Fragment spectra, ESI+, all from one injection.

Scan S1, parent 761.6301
{"MZ": [57.034, 59.050, 87.044, 115.076, 117.091, 175.133, 252.268, 264.269, 265.272, 518.495], "I": [193, 983, 166, 142, 197, 125, 180, 1000, 170, 126], "ion": ["C3H5O+", "C3H7O+", "C4H7O2+", "C6H11O2+", "C6H13O2+", "C9H19O3+", "C17H34N+", "C18H34N+", "", ""]}
Assignment: Tentatively the lipid HexCer 36:1;O3 (C42H81NO9, [M+NH4]+). (p = 0.52). Observed at 6.1 min.

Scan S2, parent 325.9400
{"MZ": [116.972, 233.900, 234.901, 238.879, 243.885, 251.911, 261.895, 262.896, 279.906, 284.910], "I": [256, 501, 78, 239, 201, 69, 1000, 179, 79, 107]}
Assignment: Likely inorganic or metal-containing ion. (p = 0.80). Observed at 6.0 min.

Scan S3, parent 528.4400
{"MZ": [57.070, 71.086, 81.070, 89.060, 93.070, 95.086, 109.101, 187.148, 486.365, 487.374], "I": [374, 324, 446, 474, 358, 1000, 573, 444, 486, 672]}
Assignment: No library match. Formula: undetermined. Fragments with one fitting formula: 109.101 C8H13+, 95.086 C7H11+, 93.070 C7H9+, 89.060 C4H9O2+, 81.070 C6H9+, 71.086 C5H11+, 57.070 C4H9+. Often a marker: 89.060 (polyethylene glycol unit); isomers are possible. Observed at 5.4 min.

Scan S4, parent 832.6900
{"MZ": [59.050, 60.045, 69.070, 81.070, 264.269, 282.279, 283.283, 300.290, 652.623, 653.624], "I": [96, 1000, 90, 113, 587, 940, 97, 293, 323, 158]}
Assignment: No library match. Formula: undetermined. Fragments with one fitting formula: 81.070 C6H9+, 69.070 C5H9+, 60.045 C2H6NO+, 59.050 C3H7O+. Observed at 6.0 min.

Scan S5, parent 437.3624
{"MZ": [57.070, 71.086, 89.060, 93.070, 95.049, 111.081, 133.086, 135.081, 153.091, 239.148], "I": [252, 276, 507, 210, 609, 1000, 364, 473, 697, 175], "ion": ["C4H9+", "C5H11+", "", "C7H9+", "C6H7O+", "C7H11O+", "", "C9H11O+", "C9H13O2+", ""]}
Assignment: Best ion formula, uncertain: C27H49O4+. (p = 0.81). Observed at 5.7 min.

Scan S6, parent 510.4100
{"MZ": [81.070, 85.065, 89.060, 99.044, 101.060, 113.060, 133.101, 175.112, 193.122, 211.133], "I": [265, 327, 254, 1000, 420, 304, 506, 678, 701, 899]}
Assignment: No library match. Formula: undetermined. Fragments with one fitting formula: 133.101 C10H13+, 89.060 C4H9O2+, 81.070 C6H9+. Often a marker: 89.060 (polyethylene glycol unit); isomers are possible. Observed at 5.7 min.

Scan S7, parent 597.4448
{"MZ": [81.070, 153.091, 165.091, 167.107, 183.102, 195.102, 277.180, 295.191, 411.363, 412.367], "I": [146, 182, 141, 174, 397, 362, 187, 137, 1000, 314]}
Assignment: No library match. Formula: undetermined. Fragments with one fitting formula: 81.070 C6H9+. Observed at 6.1 min.

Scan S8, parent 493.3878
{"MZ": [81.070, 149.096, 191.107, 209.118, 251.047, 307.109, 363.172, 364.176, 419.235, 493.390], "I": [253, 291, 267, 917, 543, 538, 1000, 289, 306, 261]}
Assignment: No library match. Formula: undetermined. Fragments with one fitting formula: 81.070 C6H9+. Observed at 5.8 min.

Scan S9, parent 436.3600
{"MZ": [57.070, 71.086, 73.029, 85.101, 89.060, 95.086, 133.086, 195.123, 324.281, 391.342], "I": [374, 344, 854, 250, 1000, 159, 463, 812, 136, 198], "ion": ["C4H9+", "C5H11+", "C3H5O2+", "C6H13+", "", "C7H11+", "", "C8H19O5+", "", "C22H47O5+"]}
Assignment: C23H50NO6+; most likely C23H46O6 as [M+NH4]+. No structure assigned. Class: Carboxylic acids and derivatives. (p = 0.88). Observed at 5.4 min.
Chance of each structure for C23H46O6 [M+NH4]+: CCCCCCCCCCCCCCOCCOCCOCCOCCOC=O (in silico) 21% | other 79%

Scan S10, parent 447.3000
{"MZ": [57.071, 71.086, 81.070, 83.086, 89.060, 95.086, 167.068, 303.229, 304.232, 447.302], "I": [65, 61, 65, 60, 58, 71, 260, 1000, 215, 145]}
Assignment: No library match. Formula: undetermined. Fragments with one fitting formula: 95.086 C7H11+, 89.060 C4H9O2+, 83.086 C6H11+, 81.070 C6H9+, 71.086 C5H11+, 57.071 C4H9+. Observed at 5.4 min.

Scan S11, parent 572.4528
{"MZ": [57.070, 71.086, 81.070, 89.060, 95.049, 95.086, 99.044, 109.065, 207.102, 317.173], "I": [646, 653, 850, 601, 922, 542, 795, 916, 1000, 535], "ion": ["C4H9+", "C5H11+", "C6H9+", "", "C6H7O+", "C7H11+", "C5H7O2+", "C7H9O+", "C12H15O3+", ""]}
Assignment: C32H62NO7+; most likely C32H58O7 as [M+NH4]+. No structure assigned. (p = 0.80). Observed at 5.6 min.

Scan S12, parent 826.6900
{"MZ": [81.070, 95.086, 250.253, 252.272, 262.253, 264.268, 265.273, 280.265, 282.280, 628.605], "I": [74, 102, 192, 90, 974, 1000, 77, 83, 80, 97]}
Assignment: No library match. Formula: undetermined. Fragments with one fitting formula: 95.086 C7H11+, 81.070 C6H9+. Observed at 6.0 min.

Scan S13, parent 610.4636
{"MZ": [81.070, 93.070, 95.086, 99.044, 111.081, 121.101, 149.096, 153.091, 183.102, 293.174], "I": [585, 616, 610, 601, 507, 388, 506, 840, 1000, 388], "ion": ["C6H9+", "C7H9+", "C7H11+", "C5H7O2+", "C7H11O+", "", "C10H13O+", "C9H13O2+", "C10H15O3+", "C17H25O4+"]}
Assignment: C35H64NO7+; most likely C35H60O7 as [M+NH4]+. No structure assigned. (p = 0.73). Observed at 5.7 min.
Chance of each structure for C35H60O7 [M+NH4]+: CCCCCCCCCCCCC(O)C1CCC(C(O)CCCCC(=O)CC2CCCC(CC3=CC(C)OC3=O)O2)O1 19% | CCCCCCCCCCCCC(O)C1CCC(C(O)CCCCCC(=O)C=CCCC(O)CC2=CC(C)OC2=O)O1 3% | other 78%

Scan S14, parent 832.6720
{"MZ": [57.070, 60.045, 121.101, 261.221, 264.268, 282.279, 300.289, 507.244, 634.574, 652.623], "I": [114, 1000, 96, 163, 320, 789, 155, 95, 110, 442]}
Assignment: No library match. Formula: undetermined. Fragments with one fitting formula: 60.045 C2H6NO+, 57.070 C4H9+. Observed at 6.1 min.

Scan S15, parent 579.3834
{"MZ": [57.070, 59.050, 71.086, 81.070, 85.101, 87.044, 89.060, 95.085, 133.086, 579.385], "I": [325, 190, 178, 167, 179, 271, 380, 238, 238, 1000], "ion": ["C4H9+", "C3H7O+", "C5H11+", "C6H9+", "C6H13+", "C4H7O2+", "", "C7H11+", "", "precursor"]}
Assignment: Best ion formula, uncertain: C31H56NaO8+. A better scan would help confirm this. (p = 0.63). Observed at 5.4 min.

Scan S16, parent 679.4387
{"MZ": [57.070, 59.050, 60.045, 71.086, 83.086, 89.060, 95.085, 197.078, 211.095, 679.438], "I": [219, 245, 224, 263, 274, 445, 247, 214, 212, 1000], "ion": ["C4H9+", "C3H7O+", "", "C5H11+", "C6H11+", "", "C7H11+", "C8H14NaO4+", "C9H16NaO4+", "precursor"]}
Assignment: Best ion formula, uncertain: C36H64NaO10+. Observed at 5.5 min.

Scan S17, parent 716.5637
{"MZ": [81.070, 83.086, 121.101, 252.268, 264.269, 265.272, 282.279, 518.494, 519.497, 536.504], "I": [32, 31, 31, 205, 1000, 161, 70, 89, 42, 73], "ion": ["", "", "", "C17H34N+", "C18H34N+", "", "C18H36NO+", "C34H64NO2+", "", "C34H66NO3+"]}
Assignment: Likely the lipid HexCer 34:1;O3 (C40H77NO9, [M+H]+). (p = 0.73). Observed at 6.0 min.

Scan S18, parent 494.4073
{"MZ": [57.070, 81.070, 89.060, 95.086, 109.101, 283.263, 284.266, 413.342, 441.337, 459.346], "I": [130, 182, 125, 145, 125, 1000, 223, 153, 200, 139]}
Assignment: C26H56NO7+; most likely C26H52O7 as [M+NH4]+. No structure assigned. Observed at 5.3 min.

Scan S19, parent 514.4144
{"MZ": [57.071, 60.045, 81.070, 95.049, 95.086, 109.101, 135.081, 177.091, 195.101, 213.112], "I": [578, 535, 861, 567, 878, 501, 697, 903, 839, 1000], "ion": ["C4H9+", "", "C6H9+", "C6H7O+", "C7H11+", "C8H13+", "C9H11O+", "C11H13O2+", "C11H15O3+", "C11H17O4+"]}
Assignment: The ion is C29H56NO6+. A better scan would help confirm this. (p = 0.91). Observed at 5.5 min.

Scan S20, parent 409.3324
{"MZ": [57.070, 71.086, 85.101, 93.070, 95.049, 95.086, 111.081, 135.080, 151.076, 153.091], "I": [604, 364, 267, 179, 645, 145, 1000, 505, 134, 580], "ion": ["C4H9+", "C5H11+", "C6H13+", "C7H9+", "C6H7O+", "C7H11+", "C7H11O+", "C9H11O+", "C9H11O2+", "C9H13O2+"]}
Assignment: Best ion formula, uncertain: C25H45O4+. A better scan would help confirm this. (p = 0.90). Observed at 5.4 min.

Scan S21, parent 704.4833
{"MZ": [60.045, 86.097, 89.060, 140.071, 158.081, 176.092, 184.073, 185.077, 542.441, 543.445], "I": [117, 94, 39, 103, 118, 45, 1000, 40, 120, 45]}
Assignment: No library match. Candidate ion formulas, none certain: C37H71NO9P+, score 0.17. Fragments with one fitting formula: 86.097 C5H12N+, 60.045 C2H6NO+. Observed at 5.5 min.

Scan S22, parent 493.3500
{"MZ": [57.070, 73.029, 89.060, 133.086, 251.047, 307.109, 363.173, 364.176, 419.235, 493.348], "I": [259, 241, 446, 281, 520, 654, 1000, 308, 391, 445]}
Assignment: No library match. Formula: undetermined. Fragments with one fitting formula: 89.060 C4H9O2+, 73.029 C3H5O2+, 57.070 C4H9+. Often a marker: 89.060 (polyethylene glycol unit); isomers are possible. Observed at 5.5 min.

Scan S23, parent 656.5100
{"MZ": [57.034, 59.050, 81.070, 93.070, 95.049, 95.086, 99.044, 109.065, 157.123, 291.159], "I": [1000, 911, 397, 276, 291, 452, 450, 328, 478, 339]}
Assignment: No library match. Candidate ion formulas, none certain: C37H70NO8+, score 0.58. Assuming C37H70NO8+: main product ions: 291.159 C17H23O4+, 157.123 C9H17O2+, 109.065 C7H9O+, 99.044 C5H7O2+, 95.086 C7H11+, 95.049 C6H7O+, 93.070 C7H9+, 81.070 C6H9+, 59.050 C3H7O+, 57.034 C3H5O+. Observed at 5.9 min.

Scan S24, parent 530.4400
{"MZ": [81.070, 85.065, 95.049, 105.070, 113.060, 147.117, 149.096, 151.112, 175.112, 193.122], "I": [258, 182, 77, 73, 78, 174, 208, 78, 224, 1000], "ion": ["C6H9+", "C5H9O+", "C6H7O+", "C8H9+", "C6H9O2+", "C11H15+", "C10H13O+", "C10H15O+", "C12H15O+", "C12H17O2+"]}
Assignment: C30H60NO6+; most likely C30H56O6 as [M+NH4]+. No structure assigned. (p = 0.72). Observed at 5.8 min.

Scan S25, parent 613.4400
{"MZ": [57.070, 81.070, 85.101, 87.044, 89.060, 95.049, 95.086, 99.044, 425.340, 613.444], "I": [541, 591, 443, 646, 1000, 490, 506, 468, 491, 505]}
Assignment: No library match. Formula: undetermined. Fragments with one fitting formula: 95.086 C7H11+, 89.060 C4H9O2+, 87.044 C4H7O2+, 85.101 C6H13+, 81.070 C6H9+, 57.070 C4H9+. Often a marker: 89.060 (polyethylene glycol unit); isomers are possible. Observed at 5.5 min.

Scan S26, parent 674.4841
{"MZ": [83.086, 97.101, 111.081, 125.096, 175.097, 189.112, 213.112, 227.128, 383.207, 401.217], "I": [716, 505, 333, 568, 517, 616, 907, 1000, 671, 449], "ion": ["C6H11+", "C7H13+", "C7H11O+", "C8H13O+", "C8H15O4+", "C9H17O4+", "C11H17O4+", "C12H19O4+", "", "C20H33O8+"]}
Assignment: Best ion formula, uncertain: C36H68NO10+. Observed at 5.5 min.

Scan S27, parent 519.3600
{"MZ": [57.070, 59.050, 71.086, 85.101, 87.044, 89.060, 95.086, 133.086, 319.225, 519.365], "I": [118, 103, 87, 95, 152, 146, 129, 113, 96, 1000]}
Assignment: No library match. Formula: undetermined. Fragments with one fitting formula: 95.086 C7H11+, 89.060 C4H9O2+, 87.044 C4H7O2+, 85.101 C6H13+, 71.086 C5H11+, 59.050 C3H7O+, 57.070 C4H9+. Often a marker: 89.060 (polyethylene glycol unit); isomers are possible. Observed at 5.4 min.

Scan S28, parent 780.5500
{"MZ": [57.070, 67.055, 71.086, 81.070, 86.097, 95.086, 109.101, 146.982, 184.074, 597.485], "I": [69, 80, 67, 100, 438, 115, 52, 1000, 153, 149], "ion": ["C4H9+", "C5H7+", "C5H11+", "C6H9+", "C5H12N+", "C7H11+", "C8H13+", "C2H5NaO4P+", "", ""]}
Assignment: C42H80NNaO8P+; most likely C42H80NO8P as [M+Na]+. No structure assigned. Class: Glycerophospholipids. (p = 0.81). Observed at 5.3 min.

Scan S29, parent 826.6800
{"MZ": [81.070, 83.086, 93.070, 95.086, 109.101, 252.269, 264.269, 265.272, 282.279, 628.602], "I": [47, 36, 36, 79, 57, 194, 1000, 170, 90, 77], "ion": ["C6H9+", "", "", "C7H11+", "C8H13+", "C17H34N+", "C18H34N+", "", "C18H36NO+", "C42H78NO2+"]}
Assignment: Likely the lipid HexCer 42:2;O3 (C48H91NO9, [M+H]+). (p = 0.89). Observed at 5.9 min.

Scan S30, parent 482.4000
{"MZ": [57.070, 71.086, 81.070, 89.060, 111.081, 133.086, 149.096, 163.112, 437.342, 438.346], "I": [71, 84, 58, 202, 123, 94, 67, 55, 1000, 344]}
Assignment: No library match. Formula: undetermined. Losses from the precursor: C2H7N to 437.342. Fragments with one fitting formula: 89.060 C4H9O2+, 81.070 C6H9+, 71.086 C5H11+, 57.070 C4H9+. Often a marker: 89.060 (polyethylene glycol unit); isomers are possible. Observed at 5.6 min.

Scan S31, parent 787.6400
{"MZ": [81.070, 87.044, 94.065, 95.086, 250.253, 262.253, 263.257, 280.264, 544.509, 562.520], "I": [60, 45, 51, 59, 100, 1000, 108, 113, 64, 67], "ion": ["C6H9+", "C4H7O2+", "C6H8N+", "C7H11+", "C17H32N+", "C18H32N+", "", "C18H34NO+", "", "C36H68NO3+"]}
Assignment: Likely the lipid HexCer 38:2;O3 (C44H83NO9, [M+NH4]+). (p = 0.76). Observed at 6.2 min.

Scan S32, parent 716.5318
{"MZ": [83.086, 97.101, 107.086, 125.096, 189.113, 227.128, 262.254, 397.223, 415.233, 511.397], "I": [142, 410, 152, 433, 460, 1000, 156, 369, 252, 217], "ion": ["C6H11+", "C7H13+", "C8H11+", "C8H13O+", "C9H17O4+", "C12H19O4+", "C18H32N+", "", "C21H35O8+", "C30H55O6+"]}
Assignment: Best ion formula, uncertain: C39H74NO10+. Observed at 5.8 min.

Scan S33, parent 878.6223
{"MZ": [252.269, 264.269, 265.272, 282.280, 518.493, 536.505], "I": [231, 1000, 185, 66, 96, 92], "ion": ["C17H34N+", "C18H34N+", "", "C18H36NO+", "C34H64NO2+", "C34H66NO3+"]}
Assignment: Tentatively the lipid Hex2Cer 34:1;O3 (C46H87NO14, [M+H]+). (p = 0.72). Observed at 5.9 min.

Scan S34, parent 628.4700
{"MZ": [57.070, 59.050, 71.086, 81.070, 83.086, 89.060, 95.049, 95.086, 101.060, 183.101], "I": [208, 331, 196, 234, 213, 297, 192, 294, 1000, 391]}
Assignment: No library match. Formula: undetermined. Fragments with one fitting formula: 95.086 C7H11+, 89.060 C4H9O2+, 83.086 C6H11+, 81.070 C6H9+, 71.086 C5H11+, 59.050 C3H7O+, 57.070 C4H9+. Often a marker: 89.060 (polyethylene glycol unit); isomers are possible. Observed at 5.5 min.

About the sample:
Sample origin: Homo sapiens
Instrument: Q Exactive
Study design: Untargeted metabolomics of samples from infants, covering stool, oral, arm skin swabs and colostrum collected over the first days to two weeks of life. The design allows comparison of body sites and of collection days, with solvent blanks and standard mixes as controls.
Sample: time: day 4; material: feces; method: C18 reverse phase, positive ESI, Q Exactive; extract: ethanol-water (9:1)
Keywords: SEED, untargeted metabolomics, fecal
